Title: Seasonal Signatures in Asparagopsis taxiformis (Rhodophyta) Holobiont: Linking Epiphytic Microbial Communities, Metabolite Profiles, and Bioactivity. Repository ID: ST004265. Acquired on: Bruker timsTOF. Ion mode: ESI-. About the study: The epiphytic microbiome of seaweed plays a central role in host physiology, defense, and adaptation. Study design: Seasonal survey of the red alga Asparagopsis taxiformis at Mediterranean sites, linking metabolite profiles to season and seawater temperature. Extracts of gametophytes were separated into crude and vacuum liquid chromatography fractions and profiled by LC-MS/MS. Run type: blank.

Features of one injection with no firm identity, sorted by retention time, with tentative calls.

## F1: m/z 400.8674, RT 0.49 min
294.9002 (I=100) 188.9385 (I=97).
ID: Likely inorganic or metal-containing ion. A better scan would help confirm this. Confidence 0.78.

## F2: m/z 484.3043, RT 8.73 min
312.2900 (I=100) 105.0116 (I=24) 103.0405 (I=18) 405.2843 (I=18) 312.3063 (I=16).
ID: Ranked ion formulas (unconfirmed): C22H47NO8P- (score 0.64, explains 85%). Assuming C22H47NO8P-: main product ions: 312.2900 C19H38NO2-, 103.0405 C4H7O3-.

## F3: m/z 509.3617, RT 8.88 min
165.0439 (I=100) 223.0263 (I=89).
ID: Best ion formula, uncertain: C27H54ClO6-. This ion alone may not settle the call. Some main peaks are unassigned, so the spectrum may be mixed.

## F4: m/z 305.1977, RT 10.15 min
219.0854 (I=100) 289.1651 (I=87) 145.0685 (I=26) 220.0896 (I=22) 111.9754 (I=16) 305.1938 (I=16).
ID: Best ion formula, uncertain: C15H29O6-. A better scan would help confirm this.

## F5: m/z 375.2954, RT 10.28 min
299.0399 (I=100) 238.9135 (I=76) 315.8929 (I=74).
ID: Best ion formula, uncertain: C21H43O3S-. This ion alone may not settle the call. Some main peaks are unassigned, so the spectrum may be mixed.

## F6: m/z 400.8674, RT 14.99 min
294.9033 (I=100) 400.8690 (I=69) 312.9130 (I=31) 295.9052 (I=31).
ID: Likely inorganic or metal-containing ion. Confidence 0.80.
